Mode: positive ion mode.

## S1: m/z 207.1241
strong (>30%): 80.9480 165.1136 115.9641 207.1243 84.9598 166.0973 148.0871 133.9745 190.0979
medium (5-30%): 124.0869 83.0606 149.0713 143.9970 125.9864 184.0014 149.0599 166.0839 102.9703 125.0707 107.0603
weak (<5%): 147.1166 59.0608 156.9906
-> The ion is C10H15N4O+. A better scan would help confirm this. Elutes at 317 s.

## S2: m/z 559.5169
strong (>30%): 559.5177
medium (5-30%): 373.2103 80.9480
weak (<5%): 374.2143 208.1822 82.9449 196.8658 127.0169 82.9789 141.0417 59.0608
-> Reads as inorganic or metal-containing ion. A better scan would help confirm this. Elutes at 317 s.

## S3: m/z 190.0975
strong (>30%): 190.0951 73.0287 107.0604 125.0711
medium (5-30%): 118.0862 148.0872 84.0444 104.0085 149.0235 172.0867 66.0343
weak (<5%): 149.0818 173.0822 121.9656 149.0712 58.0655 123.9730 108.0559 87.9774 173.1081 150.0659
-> Losses from the precursor: H2O to 172.0867, C2H2O to 148.0872. Low-mass fragments fit 172.0867 C10H10N3+, 107.0604 C6H7N2+, 84.0444 C4H6NO+, 66.0343 C4H4N+, 58.0655 C3H8N+. Commonly read as 84.0444 (glutamate or glutamine fragment), though other structures fit. No confident formula. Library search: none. Elutes at 316 s.

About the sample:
Source given for the study: environmental samples
MS platform: Q Exactive
Preparation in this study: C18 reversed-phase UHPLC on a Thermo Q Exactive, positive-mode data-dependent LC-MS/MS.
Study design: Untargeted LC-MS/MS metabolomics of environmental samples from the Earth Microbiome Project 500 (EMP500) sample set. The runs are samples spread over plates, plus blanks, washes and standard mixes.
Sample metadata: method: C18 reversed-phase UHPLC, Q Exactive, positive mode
Study: EMP 500 Metabolomics
Keywords: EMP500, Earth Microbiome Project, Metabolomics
